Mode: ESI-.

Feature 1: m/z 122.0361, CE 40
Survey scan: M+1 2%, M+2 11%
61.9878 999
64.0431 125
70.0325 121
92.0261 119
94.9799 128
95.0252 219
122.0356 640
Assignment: Best ion formula, uncertain: C5H4N3O-. May be an in-source fragment. It comes off at 586 s.

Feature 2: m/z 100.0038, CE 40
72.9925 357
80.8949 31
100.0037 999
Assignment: Composition C3H2NO3-; not identified further. This scan alone may not settle the call. (p = 0.92). It comes off at 583 s.
Peak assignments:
- 72.9925 C2HO3- (HCN lost)
- 100.0037 C3H2NO3- (precursor)

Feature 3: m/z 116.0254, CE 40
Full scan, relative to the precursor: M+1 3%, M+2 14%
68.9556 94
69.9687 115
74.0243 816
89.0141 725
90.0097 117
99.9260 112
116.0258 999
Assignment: Likely formula C6H3N3 ([M-H]-, ion C6H2N3-). It comes off at 590 s.

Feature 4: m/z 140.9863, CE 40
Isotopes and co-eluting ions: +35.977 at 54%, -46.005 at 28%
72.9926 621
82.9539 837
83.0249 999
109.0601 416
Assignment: Best ion formula, uncertain: C2H5O5S-. Much of the strong signal is not assigned to this ion. It comes off at 582 s.

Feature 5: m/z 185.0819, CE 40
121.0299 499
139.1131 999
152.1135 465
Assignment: Best ion formula, uncertain: C9H13O4-. The spectrum may be mixed. It comes off at 586 s.

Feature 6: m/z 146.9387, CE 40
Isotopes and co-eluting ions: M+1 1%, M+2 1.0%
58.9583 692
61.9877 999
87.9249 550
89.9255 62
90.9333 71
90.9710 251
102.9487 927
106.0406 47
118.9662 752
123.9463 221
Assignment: Reads as inorganic or metal-containing ion. (p = 0.80). It comes off at 581 s.

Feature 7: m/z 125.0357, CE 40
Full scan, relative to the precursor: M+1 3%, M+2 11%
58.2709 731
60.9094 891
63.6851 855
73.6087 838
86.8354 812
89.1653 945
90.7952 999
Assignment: Composition C5H5N2O2-; not identified further. This scan alone may not settle the call. Much of the strong signal is not assigned to this ion. It comes off at 590 s.

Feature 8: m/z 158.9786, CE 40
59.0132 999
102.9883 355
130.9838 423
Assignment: Reads as magnesium adduct ion (MgC3H3O6-). This scan alone may not settle the call. (p = 0.84) The spectrum may be mixed. It comes off at 582 s.

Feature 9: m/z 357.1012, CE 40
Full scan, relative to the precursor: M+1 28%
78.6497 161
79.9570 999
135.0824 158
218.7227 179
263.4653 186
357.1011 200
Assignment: [M-H]- of C16H22O7S; best candidate, uncertain: Cc1c(C)c2c(c(C)c1OS(=O)(=O)O)CCC(C)(CCC(=O)O)O2. This scan alone may not settle the call. (p = 0.62). It comes off at 587 s.
Peak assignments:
- 135.0824 C9H11O-
- 357.1011 C16H21O7S- (precursor)
Candidates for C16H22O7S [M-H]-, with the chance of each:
- Cc1c(C)c2c(c(C)c1OS(=O)(=O)O)CCC(C)(CCC(=O)O)O2 62%
- Cc1c(C)c(OS(=O)(=O)O)c(C)c(CCC2(C)CCC(=O)O2)c1O 8%
- other 30%

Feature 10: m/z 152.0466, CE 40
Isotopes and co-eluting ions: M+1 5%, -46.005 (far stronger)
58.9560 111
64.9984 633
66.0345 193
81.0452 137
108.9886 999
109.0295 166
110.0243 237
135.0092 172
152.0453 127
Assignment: Best ion formula, uncertain: C6H6N3O2-. Much of the strong signal is not assigned to this ion. It comes off at 585 s.

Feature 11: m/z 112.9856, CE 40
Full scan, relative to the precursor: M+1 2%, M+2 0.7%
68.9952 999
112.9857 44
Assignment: [M-H]- of C2HF3O2, probably Trifluoroacetic acid, O=C(O)C(F)(F)F. Likely class: Carboxylic acids and derivatives. (p = 0.81). It comes off at 589 s.
Peak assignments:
- 68.9952 CF3- (CO2 lost)
- 112.9857 C2F3O2- (precursor)
Candidates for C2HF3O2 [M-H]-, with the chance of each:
- Trifluoroacetic acid, O=C(O)C(F)(F)F 81%
- other 19%

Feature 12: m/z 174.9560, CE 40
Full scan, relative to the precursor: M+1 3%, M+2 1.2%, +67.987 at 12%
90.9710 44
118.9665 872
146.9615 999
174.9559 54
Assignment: Reads as calcium adduct ion (CaC3H3O6-). (p = 0.89). It comes off at 582 s.

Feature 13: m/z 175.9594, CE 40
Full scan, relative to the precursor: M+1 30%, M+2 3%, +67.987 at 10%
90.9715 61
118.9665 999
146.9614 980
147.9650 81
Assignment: Reads as inorganic or metal-containing ion. (p = 0.80). It comes off at 589 s.

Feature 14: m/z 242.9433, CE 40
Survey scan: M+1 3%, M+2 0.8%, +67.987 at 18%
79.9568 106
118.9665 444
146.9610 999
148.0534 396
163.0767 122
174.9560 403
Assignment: Reads as inorganic or metal-containing ion. This scan alone may not settle the call. (p = 0.78). It comes off at 591 s.

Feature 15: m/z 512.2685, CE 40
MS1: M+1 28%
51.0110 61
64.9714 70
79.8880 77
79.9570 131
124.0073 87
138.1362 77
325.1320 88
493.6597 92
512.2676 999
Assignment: Best ion formula, uncertain: C26H42NO7S-. (p = 0.63). It comes off at 578 s.
Peak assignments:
- 51.0110 C3HN-•
- 124.0073 C2H6NO3S-
- 325.1320 C13H25O7S- (C13H17N lost)
- 512.2676 C26H42NO7S- (precursor)
Candidates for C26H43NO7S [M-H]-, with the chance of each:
- 7-oxo-taurodeoxycholate, CC(CCC(=O)NCCS(=O)(=O)O)C1CCC2C3C(=O)CC4CC(O)CCC4(C)C3CC(O)C12C 31%
- CC(CCC(=O)NCCS(=O)(=O)O)C1CCC2C3C(O)CC4CC(O)CCC4(C)C3CC(=O)C12C 12%
- CC(CCC(=O)NCCS(=O)(=O)O)C1CCC2C3C(O)CC4CC(=O)CCC4(C)C3CC(O)C12C 5%
- other 52%

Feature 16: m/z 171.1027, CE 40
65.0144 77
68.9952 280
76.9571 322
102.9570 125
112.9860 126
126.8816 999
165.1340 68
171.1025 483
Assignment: Best ion formula, uncertain: C9H15O3-. The call may need more than this one scan. Much of the strong signal is not assigned to this ion. The spectrum may be mixed. It comes off at 579 s.

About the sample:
Source: Canis lupus familiaris
Acquired on: Thermo Q Exactive Orbitrap
Sample: material: serum; chromatography: Reversed phase; ACE Excel 2 C18-PFP (100 x 2.1mm, 2um)
Project: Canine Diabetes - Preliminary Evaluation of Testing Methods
